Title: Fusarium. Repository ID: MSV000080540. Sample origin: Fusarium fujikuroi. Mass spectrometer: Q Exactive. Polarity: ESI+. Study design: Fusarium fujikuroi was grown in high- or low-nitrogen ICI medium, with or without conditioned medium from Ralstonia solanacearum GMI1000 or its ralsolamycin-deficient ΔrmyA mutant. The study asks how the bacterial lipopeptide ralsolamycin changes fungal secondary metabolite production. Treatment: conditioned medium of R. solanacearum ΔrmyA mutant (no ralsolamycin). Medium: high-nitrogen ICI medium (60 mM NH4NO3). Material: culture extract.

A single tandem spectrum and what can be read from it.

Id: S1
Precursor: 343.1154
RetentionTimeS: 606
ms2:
  - {Mz: 343.1154, I: 999, assignment: "C17H20NaO6+ precursor"}
  - {Mz: 121.1017, I: 276, assignment: "C9H13+"}
  - {Mz: 165.0914, I: 214, assignment: "C10H13O2+"}
  - {Mz: 143.0706, I: 167}
  - {Mz: 105.0705, I: 160, assignment: "C8H9+"}
  - {Mz: 215.0683, I: 125, assignment: "C11H12NaO3+"}
  - {Mz: 101.0604, I: 99, assignment: "C5H9O2+"}
  - {Mz: 89.0605, I: 93, assignment: "C4H9O2+"}
  - {Mz: 139.1122, I: 90, assignment: "C9H15O+"}
  - {Mz: 139.0758, I: 69, assignment: "C8H11O2+"}
Annotation: Ion C17H20NaO6+, likely [M+Na]+ of C17H20O6; structure open. This ion alone may not settle the call.
